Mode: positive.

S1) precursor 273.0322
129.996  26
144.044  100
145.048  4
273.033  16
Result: Likely Indolokine A5, O=C(O)c1csc(C(=O)c2c[nH]c3ccccc23)n1 (C13H8N2O3S, [M+H]+). Likely class: Indoles and derivatives. (p = 0.74). RT 3.0 min.
Assigned peaks: 129.996 C4H4NO2S+ (*c1nc(C(=O)O)cs1) | 144.044 C9H6NO+ (*C(=O)c1c[nH]c2ccccc12) | 273.033 C13H9N2O3S+ (precursor)
Possible structures for C13H8N2O3S [M+H]+ (probability): Indolokine A5, O=C(O)c1csc(C(=O)c2c[nH]c3ccccc23)n1 (0.74) | 1H-indole-3-carbonyl 1,3-thiazole-4-carboxylate, O=C(OC(=O)c1c[nH]c2ccccc12)c1cscn1 (0.03) | something else (0.23)

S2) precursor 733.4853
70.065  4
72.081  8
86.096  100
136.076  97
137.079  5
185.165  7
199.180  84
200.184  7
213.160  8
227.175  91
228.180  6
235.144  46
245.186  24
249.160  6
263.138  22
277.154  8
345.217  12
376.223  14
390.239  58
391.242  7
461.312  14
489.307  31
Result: Ion C38H65N6O8+, likely [M+H]+ of C38H64N6O8; structure open. (p = 0.80). RT 3.0 min.
Assigned peaks: 70.065 C4H8N+ | 72.081 C4H10N+ | 86.096 C5H12N+ | 136.076 C8H10NO+ | 185.165 C10H21N2O+ | 199.180 C11H23N2O+ | 213.160 C11H21N2O2+ | 227.175 C12H23N2O2+ | 235.144 C13H19N2O2+ | 245.186 C12H25N2O3+ | 249.160 C14H21N2O2+ | 263.138 C14H19N2O3+ | 277.154 C15H21N2O3+ | 345.217 C20H29N2O3+ | 376.223 C20H30N3O4+ | 390.239 C21H32N3O4+ | 489.307 C26H41N4O5+
Possible structures for C38H64N6O8 [M+H]+ (probability): CCC(C)C(NC(=O)C(Cc1ccc(O)cc1)NC(=O)C(NC(=O)C(CC(C)C)NC(=O)C(CC(C)C)NC(=O)C(N)CC(C)C)C(C)C)C(=O)O (0.10) | CCC(C)C(NC(=O)C(CC(C)C)NC(=O)C(NC(=O)C(N)Cc1ccc(O)cc1)C(C)C)C(=O)NC(C(=O)NC(CC(C)C)C(=O)O)C(C)CC (in silico) (0.05) | CCC(C)C(NC(=O)C(CC(C)C)NC(=O)C(CC(C)C)NC(=O)C(CC(C)C)NC(=O)C(NC(=O)C(N)Cc1ccc(O)cc1)C(C)C)C(=O)O (0.05) | CCC(C)C(NC(=O)C(N)Cc1ccc(O)cc1)C(=O)NC(C(=O)NC(C(=O)NC(C(=O)NC(CC(C)C)C(=O)O)C(C)CC)C(C)C)C(C)CC (in silico) (0.05) | something else (0.75)

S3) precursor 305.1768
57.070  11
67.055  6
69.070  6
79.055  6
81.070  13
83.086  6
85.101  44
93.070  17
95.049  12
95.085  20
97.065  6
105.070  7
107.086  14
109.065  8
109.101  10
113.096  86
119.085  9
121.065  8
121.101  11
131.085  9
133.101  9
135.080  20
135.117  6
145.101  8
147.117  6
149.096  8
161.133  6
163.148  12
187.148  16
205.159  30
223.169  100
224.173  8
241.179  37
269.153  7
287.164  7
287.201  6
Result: Formula candidates: C15H29O4S+, score 0.86. If right, neutral C15H28O4S, [M+H]+. If C15H29O4S+: fragments: 241.179 C14H25O3+, 223.169 C14H23O2+, 205.159 C14H21O+, 187.148 C14H19+, 163.148 C12H19+, 161.133 C12H17+, 149.096 C10H13O+, 147.117 C11H15+, 145.101 C11H13+, 135.117 C10H15+, 135.080 C9H11O+, 133.101 C10H13+, 131.085 C10H11+, 121.101 C9H13+, 121.065 C8H9O+, 119.085 C9H11+, 113.096 C7H13O+, 109.101 C8H13+, 109.065 C7H9O+, 107.086 C8H11+, 105.070 C8H9+, 97.065 C6H9O+, 95.085 C7H11+, 95.049 C6H7O+, 93.070 C7H9+, 85.101 C6H13+, 83.086 C6H11+, 81.070 C6H9+, 79.055 C6H7+, 69.070 C5H9+, 67.055 C5H7+, 57.070 C4H9+. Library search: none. RT 3.0 min.

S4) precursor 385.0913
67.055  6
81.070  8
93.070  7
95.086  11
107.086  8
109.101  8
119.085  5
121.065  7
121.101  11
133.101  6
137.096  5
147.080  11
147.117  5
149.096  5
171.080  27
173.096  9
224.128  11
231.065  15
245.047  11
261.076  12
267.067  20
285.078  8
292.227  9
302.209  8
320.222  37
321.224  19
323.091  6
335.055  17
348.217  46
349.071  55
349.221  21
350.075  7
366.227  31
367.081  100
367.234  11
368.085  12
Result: Best ion formula, uncertain: C20H17O8+. RT 3.0 min.

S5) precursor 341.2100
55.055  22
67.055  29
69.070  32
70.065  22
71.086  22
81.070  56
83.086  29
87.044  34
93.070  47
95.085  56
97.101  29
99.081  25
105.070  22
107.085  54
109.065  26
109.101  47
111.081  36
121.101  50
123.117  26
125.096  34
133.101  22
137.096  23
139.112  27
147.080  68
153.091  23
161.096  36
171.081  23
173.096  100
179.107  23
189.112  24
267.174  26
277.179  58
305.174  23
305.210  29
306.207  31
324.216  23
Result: By mass alone: 137.096 C9H13O+, 133.101 C10H13+, 125.096 C8H13O+, 123.117 C9H15+, 121.101 C9H13+, 111.081 C7H11O+, 109.101 C8H13+, 107.085 C8H11+, 105.070 C8H9+, 97.101 C7H13+, 95.085 C7H11+, 93.070 C7H9+, 87.044 C4H7O2+, 83.086 C6H11+, 81.070 C6H9+, 71.086 C5H11+, 70.065 C4H8N+, 69.070 C5H9+, 67.055 C5H7+, 55.055 C4H7+. Possible markers: 70.065 (proline immonium). No confident formula. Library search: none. RT 3.1 min.

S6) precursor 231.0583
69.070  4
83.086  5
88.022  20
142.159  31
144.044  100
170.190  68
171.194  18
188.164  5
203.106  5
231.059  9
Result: Best ion formula, uncertain: C12H11N2OS+. (p = 0.59). RT 3.1 min.
Assigned peaks: 88.022 C3H6NS+ (C9H5NO lost) | 144.044 C9H6NO+ (C3H5NS lost) | 231.059 C12H11N2OS+ (precursor)
Possible structures for C12H10N2OS [M+H]+ (probability): 3-(4,5-dihydro-1,3-thiazole-2-carbonyl)-1H-indole, O=C(C1=NCCS1)c1c[nH]c2ccccc12 (0.13) | something else (0.87)

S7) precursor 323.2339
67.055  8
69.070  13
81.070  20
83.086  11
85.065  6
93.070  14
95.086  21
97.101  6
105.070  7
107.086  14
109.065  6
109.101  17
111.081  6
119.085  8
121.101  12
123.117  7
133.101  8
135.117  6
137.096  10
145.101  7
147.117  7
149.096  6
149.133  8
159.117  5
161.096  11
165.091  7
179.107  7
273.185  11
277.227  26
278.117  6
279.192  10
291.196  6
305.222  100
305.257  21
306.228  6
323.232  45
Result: Formula candidates: C18H31N2O3+, score 0.76; C21H32NaO+, score 0.14. If right, neutral C18H30N2O3, [M+H]+. If C18H31N2O3+: peaks explained: 305.222 C18H29N2O2+, 277.227 C17H29N2O+, 179.107 C11H15O2+, 165.091 C10H13O2+, 161.096 C11H13O+, 159.117 C12H15+, 149.133 C11H17+, 149.096 C10H13O+, 147.117 C11H15+, 145.101 C11H13+, 137.096 C9H13O+, 135.117 C10H15+, 133.101 C10H13+, 123.117 C9H15+, 121.101 C9H13+, 119.085 C9H11+, 111.081 C7H11O+, 109.101 C8H13+, 109.065 C7H9O+, 107.086 C8H11+, 105.070 C8H9+, 97.101 C7H13+, 95.086 C7H11+, 93.070 C7H9+, 85.065 C5H9O+, 83.086 C6H11+, 81.070 C6H9+, 69.070 C5H9+, 67.055 C5H7+. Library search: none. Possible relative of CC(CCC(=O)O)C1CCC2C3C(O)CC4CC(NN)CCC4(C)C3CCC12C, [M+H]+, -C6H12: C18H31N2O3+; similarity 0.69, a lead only. RT 3.3 min.

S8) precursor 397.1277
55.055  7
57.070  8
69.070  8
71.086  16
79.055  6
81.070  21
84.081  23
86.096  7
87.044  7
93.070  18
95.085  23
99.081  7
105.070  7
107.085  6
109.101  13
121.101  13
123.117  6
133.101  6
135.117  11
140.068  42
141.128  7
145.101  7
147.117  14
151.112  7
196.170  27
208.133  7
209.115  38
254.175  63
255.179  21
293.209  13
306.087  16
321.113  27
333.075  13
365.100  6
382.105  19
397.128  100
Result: By mass alone: 147.117 C11H15+, 145.101 C11H13+, 141.128 C9H17O+, 135.117 C10H15+, 133.101 C10H13+, 123.117 C9H15+, 121.101 C9H13+, 109.101 C8H13+, 107.085 C8H11+, 105.070 C8H9+, 99.081 C6H11O+, 95.085 C7H11+, 93.070 C7H9+, 87.044 C4H7O2+, 86.096 C5H12N+, 84.081 C5H10N+, 81.070 C6H9+, 79.055 C6H7+, 71.086 C5H11+, 69.070 C5H9+, 57.070 C4H9+, 55.055 C4H7+. Possible markers: 84.081 (lysine or pipecolate immonium). No confident formula. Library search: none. RT 3.3 min.

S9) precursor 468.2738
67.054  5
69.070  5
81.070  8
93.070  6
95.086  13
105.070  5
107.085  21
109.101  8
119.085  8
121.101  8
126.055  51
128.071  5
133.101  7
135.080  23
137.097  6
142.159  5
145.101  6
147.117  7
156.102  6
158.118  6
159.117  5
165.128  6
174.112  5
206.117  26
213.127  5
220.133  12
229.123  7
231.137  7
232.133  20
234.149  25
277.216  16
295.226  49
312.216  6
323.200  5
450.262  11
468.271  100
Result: Best ion formula, uncertain: C28H38NO5+. (p = 0.83). RT 3.5 min.
Assigned peaks: 67.054 C5H7+ | 69.070 C5H9+ | 81.070 C6H9+ | 93.070 C7H9+ | 95.086 C7H11+ | 105.070 C8H9+ | 107.085 C8H11+ | 109.101 C8H13+ | 119.085 C9H11+ | 121.101 C9H13+ | 126.055 C6H8NO2+ | 128.071 C6H10NO2+ | 133.101 C10H13+ | 135.080 C9H11O+ | 137.097 C9H13O+ | 142.159 C9H20N+ | 145.101 C11H13+ | 147.117 C11H15+ | 156.102 C8H14NO2+ | 158.118 C8H16NO2+ | 159.117 C12H15+ | 165.128 C11H17O+ | 174.112 C8H16NO3+ | 206.117 C12H16NO2+ | 213.127 C15H17O+ | 220.133 C13H18NO2+ | 229.123 C15H17O2+ | 231.137 C15H19O2+ | 232.133 C14H18NO2+ | 234.149 C14H20NO2+ | 277.216 C18H29O2+ (C10H9NO3 lost) | 295.226 C18H31O3+ (C10H7NO2 lost) | 312.216 C17H30NO4+ (C11H8O lost) | 323.200 C22H27O2+ (C6H11NO3 lost) | 450.262 C28H36NO4+ (H2O lost) | 468.271 C28H38NO5+ (precursor)

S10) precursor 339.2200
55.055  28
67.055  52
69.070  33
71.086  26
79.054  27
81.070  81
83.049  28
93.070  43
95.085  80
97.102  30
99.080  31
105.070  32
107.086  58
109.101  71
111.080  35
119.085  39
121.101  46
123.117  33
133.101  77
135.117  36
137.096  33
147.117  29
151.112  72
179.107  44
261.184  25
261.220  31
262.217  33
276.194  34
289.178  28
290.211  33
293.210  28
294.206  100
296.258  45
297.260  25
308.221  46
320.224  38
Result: By mass alone: 147.117 C11H15+, 135.117 C10H15+, 133.101 C10H13+, 123.117 C9H15+, 121.101 C9H13+, 119.085 C9H11+, 109.101 C8H13+, 107.086 C8H11+, 105.070 C8H9+, 97.102 C7H13+, 95.085 C7H11+, 93.070 C7H9+, 81.070 C6H9+, 79.054 C6H7+, 71.086 C5H11+, 69.070 C5H9+, 67.055 C5H7+, 55.055 C4H7+. No confident formula. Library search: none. RT 3.6 min.

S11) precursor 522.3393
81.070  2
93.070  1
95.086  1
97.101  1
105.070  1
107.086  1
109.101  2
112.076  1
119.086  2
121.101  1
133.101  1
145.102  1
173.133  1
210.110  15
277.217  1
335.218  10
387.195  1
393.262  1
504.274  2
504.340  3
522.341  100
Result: By mass alone: 133.101 C10H13+, 119.086 C9H11+, 109.101 C8H13+, 107.086 C8H11+, 105.070 C8H9+, 95.086 C7H11+, 93.070 C7H9+, 81.070 C6H9+. No confident formula. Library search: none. RT 3.6 min.

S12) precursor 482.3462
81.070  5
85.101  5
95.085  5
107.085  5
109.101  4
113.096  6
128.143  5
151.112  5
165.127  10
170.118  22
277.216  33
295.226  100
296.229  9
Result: Formula candidates: C27H48NO6+, score 0.70. If C27H48NO6+: peaks explained: 295.226 C18H31O3+, 277.216 C18H29O2+, 170.118 C9H16NO2+, 165.127 C11H17O+, 151.112 C10H15O+, 128.143 C8H18N+, 113.096 C7H13O+, 109.101 C8H13+, 107.085 C8H11+, 95.085 C7H11+, 85.101 C6H13+, 81.070 C6H9+. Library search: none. RT 3.6 min.

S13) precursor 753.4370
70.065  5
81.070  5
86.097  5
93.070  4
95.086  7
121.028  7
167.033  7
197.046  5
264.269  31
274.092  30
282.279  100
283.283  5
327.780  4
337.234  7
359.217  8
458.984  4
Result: [M+H]+ of C35H64N2O15; a weak lead is CCCCCCCCCCCCCC=CC(O)C(N)COC1OC(CO)C(O)C(OC2(C(=O)O)CC(O)C(NC(C)=O)C(C(O)C(O)CO)O2)C1O or something close to it. Likely class: Sphingolipids. (p = 0.51). RT 3.7 min.
Assigned peaks: 70.065 C4H8N+ | 81.070 C6H9+ | 86.097 C5H12N+ | 93.070 C7H9+ | 95.086 C7H11+ | 121.028 C7H5O2+ | 167.033 C8H7O4+ | 197.046 C9H9O5+ | 264.269 C18H34N+ | 274.092 C11H16NO7+ | 282.279 C18H36NO+ | 337.234 C15H33N2O6+ | 359.217 C17H31N2O6+
Possible structures for C35H64N2O15 [M+H]+ (probability): CCCCCCCCCCCCCC=CC(O)C(N)COC1OC(CO)C(O)C(OC2(C(=O)O)CC(O)C(NC(C)=O)C(C(O)C(O)CO)O2)C1O (0.30) | CCCCCCCCCCCCCC=CC(O)C(N)COC1OC(COC2(C(=O)O)CC(O)C(NC(C)=O)C(C(O)C(O)CO)O2)C(O)C(O)C1O (0.24) | something else (0.46)

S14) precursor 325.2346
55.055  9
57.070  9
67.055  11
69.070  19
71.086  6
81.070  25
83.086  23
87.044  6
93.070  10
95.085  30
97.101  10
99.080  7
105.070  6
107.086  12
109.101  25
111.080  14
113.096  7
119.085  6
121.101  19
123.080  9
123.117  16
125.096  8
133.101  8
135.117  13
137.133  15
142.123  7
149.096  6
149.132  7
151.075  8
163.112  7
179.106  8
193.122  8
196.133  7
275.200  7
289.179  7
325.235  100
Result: By mass alone: 125.096 C8H13O+, 123.117 C9H15+, 121.101 C9H13+, 119.085 C9H11+, 109.101 C8H13+, 107.086 C8H11+, 105.070 C8H9+, 97.101 C7H13+, 95.085 C7H11+, 93.070 C7H9+, 87.044 C4H7O2+, 83.086 C6H11+, 81.070 C6H9+, 71.086 C5H11+, 69.070 C5H9+, 67.055 C5H7+, 57.070 C4H9+, 55.055 C4H7+. No confident formula. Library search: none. RT 3.7 min.

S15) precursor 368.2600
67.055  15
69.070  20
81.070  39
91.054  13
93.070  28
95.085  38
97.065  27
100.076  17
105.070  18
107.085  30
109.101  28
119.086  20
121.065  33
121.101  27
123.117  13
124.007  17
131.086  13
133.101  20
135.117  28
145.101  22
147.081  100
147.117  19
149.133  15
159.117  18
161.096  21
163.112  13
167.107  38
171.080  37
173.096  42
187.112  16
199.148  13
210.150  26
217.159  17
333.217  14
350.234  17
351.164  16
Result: Formula candidates: C21H38NO2S+, score 0.90. If right, neutral C21H37NO2S, [M+H]+. If C21H38NO2S+: fragment formulas: 217.159 C15H21O+, 210.150 C12H20NO2+, 199.148 C15H19+, 187.112 C13H15O+, 173.096 C12H13O+, 171.080 C12H11O+, 167.107 C10H15O2+, 163.112 C11H15O+, 161.096 C11H13O+, 159.117 C12H15+, 149.133 C11H17+, 147.117 C11H15+, 147.081 C10H11O+, 145.101 C11H13+, 135.117 C10H15+, 133.101 C10H13+, 131.086 C10H11+, 123.117 C9H15+, 121.101 C9H13+, 121.065 C8H9O+, 119.086 C9H11+, 109.101 C8H13+, 107.085 C8H11+, 105.070 C8H9+, 100.076 C5H10NO+, 97.065 C6H9O+, 95.085 C7H11+, 93.070 C7H9+, 91.054 C7H7+, 81.070 C6H9+, 69.070 C5H9+, 67.055 C5H7+. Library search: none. RT 3.7 min.

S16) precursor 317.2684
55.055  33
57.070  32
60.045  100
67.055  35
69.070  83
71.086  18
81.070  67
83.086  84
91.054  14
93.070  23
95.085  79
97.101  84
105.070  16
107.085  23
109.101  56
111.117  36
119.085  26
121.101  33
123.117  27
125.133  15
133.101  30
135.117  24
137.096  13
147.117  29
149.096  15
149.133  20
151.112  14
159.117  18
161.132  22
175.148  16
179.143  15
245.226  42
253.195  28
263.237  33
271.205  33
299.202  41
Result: The ion is C18H37O4+. Likely class: Fatty Acyls. (p = 1.00). RT 3.7 min.
Assigned peaks: 55.055 C4H7+ | 57.070 C4H9+ | 67.055 C5H7+ | 69.070 C5H9+ | 71.086 C5H11+ | 81.070 C6H9+ | 83.086 C6H11+ | 91.054 C7H7+ | 93.070 C7H9+ | 95.085 C7H11+ | 97.101 C7H13+ | 105.070 C8H9+ | 107.085 C8H11+ | 109.101 C8H13+ | 111.117 C8H15+ | 119.085 C9H11+ (C9H26O4 lost) | 121.101 C9H13+ (C9H24O4 lost) | 123.117 C9H15+ (C9H22O4 lost) | 125.133 C9H17+ (C9H20O4 lost) | 133.101 C10H13+ (C8H24O4 lost) | 135.117 C10H15+ (C8H22O4 lost) | 137.096 C9H13O+ (C9H24O3 lost) | 147.117 C11H15+ (C7H22O4 lost) | 149.096 C10H13O+ (C8H24O3 lost) | 149.133 C11H17+ (C7H20O4 lost) | 151.112 C10H15O+ (C8H22O3 lost) | 159.117 C12H15+ (C6H22O4 lost) | 161.132 C12H17+ (C6H20O4 lost) | 245.226 C18H29+ (H8O4 lost) | 263.237 C18H31O+ (3 H2O lost)

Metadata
Source given for the study: environmental samples
Mass spectrometer: Q Exactive
Preparation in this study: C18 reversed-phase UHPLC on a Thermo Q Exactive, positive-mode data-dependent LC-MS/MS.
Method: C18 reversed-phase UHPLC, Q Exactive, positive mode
Dataset: EMP 500 Metabolomics
